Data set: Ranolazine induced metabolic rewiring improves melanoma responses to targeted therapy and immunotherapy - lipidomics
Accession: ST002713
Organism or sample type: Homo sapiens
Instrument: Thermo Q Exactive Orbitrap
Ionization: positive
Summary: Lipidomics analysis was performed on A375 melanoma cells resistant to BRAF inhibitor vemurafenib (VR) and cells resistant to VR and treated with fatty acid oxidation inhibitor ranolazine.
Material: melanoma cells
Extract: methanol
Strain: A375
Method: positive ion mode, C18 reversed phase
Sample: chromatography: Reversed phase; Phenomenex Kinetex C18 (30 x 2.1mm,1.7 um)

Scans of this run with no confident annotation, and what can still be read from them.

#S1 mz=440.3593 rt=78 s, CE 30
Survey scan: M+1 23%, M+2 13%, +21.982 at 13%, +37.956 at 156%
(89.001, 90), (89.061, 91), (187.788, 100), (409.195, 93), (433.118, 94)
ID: Composition C22H50NO7+; not identified further. This scan alone may not settle the call. Much of the strong signal is not assigned to this ion.

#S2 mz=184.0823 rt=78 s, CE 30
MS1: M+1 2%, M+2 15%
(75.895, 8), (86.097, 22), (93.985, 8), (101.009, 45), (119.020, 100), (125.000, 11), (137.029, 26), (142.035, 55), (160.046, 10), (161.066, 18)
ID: Reads as magnesium adduct ion (MgC7H14NO3+). Confidence 0.67.

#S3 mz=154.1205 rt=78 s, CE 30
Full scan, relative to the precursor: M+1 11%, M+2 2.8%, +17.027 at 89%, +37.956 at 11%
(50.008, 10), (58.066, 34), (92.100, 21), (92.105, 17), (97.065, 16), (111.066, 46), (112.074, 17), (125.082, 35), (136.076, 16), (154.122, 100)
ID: Ion formula probably C7H17NNaO+. This scan alone may not settle the call. Confidence 0.71.
Peak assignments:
- 58.066 C3H8N+
- 112.074 C4H11NNaO+
- 154.122 precursor
Candidates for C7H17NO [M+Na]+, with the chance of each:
- N,N-diethylpropan-2-amine oxide, CC[N+]([O-])(CC)C(C)C, p=0.18
- N,N-diethylpropan-1-amine oxide, CCC[N+]([O-])(CC)CC (in silico), p=0.05
- other, p=0.77

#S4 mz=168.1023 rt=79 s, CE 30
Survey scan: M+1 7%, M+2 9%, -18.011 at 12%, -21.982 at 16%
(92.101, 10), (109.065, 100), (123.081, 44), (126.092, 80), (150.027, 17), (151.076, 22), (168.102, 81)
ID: Ion C9H14NO2+, likely [M+H]+ of C9H13NO2; structure open. Confidence 0.76.
Peak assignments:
- 109.065 C7H9O+
- 123.081 C8H11O+
- 126.092 C7H12NO+
- 151.076 C9H11O2+
- 168.102 precursor
Candidates, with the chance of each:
- Azaspirodecanedione, O=C1CC2(CCCC2)CC(=O)N1 as [M+H]+, p=0.48
- p-Tolyl acetate, CC(=O)Oc1ccc(C)cc1 as [M+NH4]+, p=0.12
- o-Tolyl acetate, CC(=O)Oc1ccccc1C as [M+NH4]+, p=0.04
- other, p=0.36

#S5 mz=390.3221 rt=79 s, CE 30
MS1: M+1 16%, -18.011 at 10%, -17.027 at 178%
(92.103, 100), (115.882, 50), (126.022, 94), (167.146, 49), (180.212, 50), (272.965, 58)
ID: Composition C21H44NO5+; not identified further. This scan alone may not settle the call. Much of the strong signal is not assigned to this ion.

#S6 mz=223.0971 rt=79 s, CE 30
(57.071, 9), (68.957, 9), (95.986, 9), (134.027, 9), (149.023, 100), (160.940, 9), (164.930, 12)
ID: Ion C12H15O4+, likely [M+H]+ of C12H14O4; structure open. Likely class: Benzene and substituted derivatives. Confidence 0.75. The spectrum may be mixed.
Peak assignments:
- 57.071 C4H9+
- 149.023 C8H5O3+
Candidates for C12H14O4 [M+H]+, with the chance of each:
- Diethyl phthalate, CCOC(=O)c1ccccc1C(=O)OCC, p=0.47
- Monobutyl phthalate, CCCCOC(=O)c1ccccc1C(=O)O, p=0.09
- other, p=0.44

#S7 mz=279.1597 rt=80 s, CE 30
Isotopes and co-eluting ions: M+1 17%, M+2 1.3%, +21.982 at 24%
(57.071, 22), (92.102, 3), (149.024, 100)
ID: [M+H]+ of C16H22O4; a weak lead is Dibutyl phthalate, CCCCOC(=O)c1ccccc1C(=O)OCCCC or something close to it. Likely class: Benzene and substituted derivatives. Confidence 0.52.
Peak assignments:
- 57.071 C4H9+
- 149.024 C8H5O3+
Candidates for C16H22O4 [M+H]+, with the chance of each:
- Dibutyl phthalate, CCCCOC(=O)c1ccccc1C(=O)OCCCC, p=0.48
- Diisobutyl phthalate, CC(C)COC(=O)c1ccccc1C(=O)OCC(C)C, p=0.07
- MEHP, CCCCC(CC)COC(=O)c1ccccc1C(=O)O, p=0.04
- Octyl hydrogen phthalate, CCCCCCCCOC(=O)c1ccccc1C(=O)O, p=0.03
- other, p=0.38

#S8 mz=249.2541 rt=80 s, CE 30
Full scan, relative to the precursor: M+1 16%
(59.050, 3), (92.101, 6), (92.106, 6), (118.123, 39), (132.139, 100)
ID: Small ions: 132.139 C7H18NO+, 118.123 C6H16NO+.

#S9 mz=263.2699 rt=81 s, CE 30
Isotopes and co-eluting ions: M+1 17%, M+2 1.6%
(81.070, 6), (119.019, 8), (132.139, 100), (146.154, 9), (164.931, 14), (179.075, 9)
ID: Ion formula probably C14H35N2O2+. This scan alone may not settle the call. Confidence 0.82.
Peak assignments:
- 81.070 C6H9+
- 132.139 C7H18NO+
- 146.154 C8H20NO+

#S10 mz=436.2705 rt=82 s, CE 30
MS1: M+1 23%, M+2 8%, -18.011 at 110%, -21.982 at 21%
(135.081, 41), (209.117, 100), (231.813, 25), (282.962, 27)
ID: Ion C24H38NO6+, likely [M+NH4]+ of C24H34O6; structure open. Likely class: Benzene and substituted derivatives. This scan alone may not settle the call. Confidence 0.89.
Peak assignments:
- 135.081 C9H11O+
- 209.117 C12H17O3+
Candidates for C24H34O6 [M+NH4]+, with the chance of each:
- CC(C)OCC(O)COc1ccc(C(C)(C)c2ccc(OCC(O)CO)cc2)cc1, p=0.38
- other, p=0.62

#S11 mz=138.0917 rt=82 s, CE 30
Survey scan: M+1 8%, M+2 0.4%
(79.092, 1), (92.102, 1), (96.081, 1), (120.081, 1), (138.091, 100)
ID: Ion C8H12NO+, likely [M+H]+ of C8H11NO; structure open. Confidence 0.77.
Peak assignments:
- 96.081 C6H10N+
- 120.081 C8H10N+
- 138.091 precursor
Candidates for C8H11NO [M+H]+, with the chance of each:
- 2-Acetyl-1-ethylpyrrole, CCn1cccc1C(C)=O, p=0.24
- 1-azabicyclo[5.2.0]non-4-en-9-one, O=C1CC2CC=CCCN12, p=0.04
- other, p=0.72

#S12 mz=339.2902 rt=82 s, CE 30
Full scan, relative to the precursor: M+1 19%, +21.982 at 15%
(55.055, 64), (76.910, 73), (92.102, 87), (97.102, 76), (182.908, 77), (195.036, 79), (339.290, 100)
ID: Composition C21H39O3+; not identified further. This scan alone may not settle the call. Much of the strong signal is not assigned to this ion.

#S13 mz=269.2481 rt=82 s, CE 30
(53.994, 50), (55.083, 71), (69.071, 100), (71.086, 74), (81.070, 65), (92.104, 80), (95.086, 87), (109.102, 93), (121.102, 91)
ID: A weak lead: FA 17:1, C17H32O2, [M+H]+. Confidence 0.53. The spectrum may be mixed.
Peak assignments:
- 69.071 C5H9+
- 71.086 C5H11+
- 81.070 C6H9+
- 95.086 C7H11+
- 109.102 C8H13+
- 121.102 C9H13+

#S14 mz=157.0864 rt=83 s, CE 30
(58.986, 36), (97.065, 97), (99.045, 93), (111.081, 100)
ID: Ion C8H13O3+, likely [M+H]+ of C8H12O3; structure open. Confidence 0.88. The spectrum may be mixed.
Peak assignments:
- 97.065 C6H9O+
- 99.045 C5H7O2+
- 111.081 C7H11O+

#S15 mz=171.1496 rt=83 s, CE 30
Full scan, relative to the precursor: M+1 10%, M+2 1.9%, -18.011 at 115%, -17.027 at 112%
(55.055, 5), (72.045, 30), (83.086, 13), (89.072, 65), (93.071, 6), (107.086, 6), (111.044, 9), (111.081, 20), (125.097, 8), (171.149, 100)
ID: [M+H]+ of C9H18N2O; best candidate, uncertain: 3-Cyclohexyl-1,1-dimethylurea, CN(C)C(=O)NC1CCCCC1. Confidence 0.64.
Peak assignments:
- 55.055 C4H7+
- 72.045 C3H6NO+
- 83.086 C6H11+
- 89.072 C3H9N2O+
- 93.071 C7H9+
- 107.086 C8H11+
- 111.081 C7H11O+
- 125.097 C8H13O+
- 171.149 precursor
Candidates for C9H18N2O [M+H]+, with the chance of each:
- 3-Cyclohexyl-1,1-dimethylurea, CN(C)C(=O)NC1CCCCC1, p=0.64
- other, p=0.36

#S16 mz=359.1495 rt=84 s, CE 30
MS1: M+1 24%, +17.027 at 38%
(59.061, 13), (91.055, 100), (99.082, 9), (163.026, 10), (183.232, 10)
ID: Ion C20H23O6+, likely [M+H]+ of C20H22O6; structure open. This scan alone may not settle the call. Confidence 0.81.
Peak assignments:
- 91.055 C7H7+
- 99.082 C6H11O+
Candidates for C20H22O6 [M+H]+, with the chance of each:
- OCC(O)C1OC(c2ccccc2)OC2COC(c3ccccc3)OC21, p=0.30
- OC1COC(c2ccccc2)OC2COC(c3ccccc3)OC2C1O, p=0.03
- OCC1OC(c2ccccc2)OC2C(CO)OC(c3ccccc3)OC12, p=0.03
- OCC1OC(c2ccccc2)OC1C1OC(c2ccccc2)OC1CO, p=0.03
- OCC1OC(c2ccccc2)OC(C2COC(c3ccccc3)O2)C1O, p=0.03
- other, p=0.58

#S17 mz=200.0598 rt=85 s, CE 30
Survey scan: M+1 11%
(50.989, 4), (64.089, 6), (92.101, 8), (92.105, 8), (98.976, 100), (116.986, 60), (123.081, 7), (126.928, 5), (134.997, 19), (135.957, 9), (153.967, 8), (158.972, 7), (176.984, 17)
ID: Reads as calcium adduct ion (CaC7H14NO3+). Confidence 0.78.

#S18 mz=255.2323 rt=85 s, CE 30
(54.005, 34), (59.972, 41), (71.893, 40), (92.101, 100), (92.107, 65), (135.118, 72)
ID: Ion formula probably C16H31O2+. Much of the strong signal is not assigned to this ion. The spectrum may be mixed.

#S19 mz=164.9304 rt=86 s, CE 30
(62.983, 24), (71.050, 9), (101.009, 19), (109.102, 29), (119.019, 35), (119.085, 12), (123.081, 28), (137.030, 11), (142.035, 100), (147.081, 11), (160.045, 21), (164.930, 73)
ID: No confident match or formula. The spectrum may be mixed.
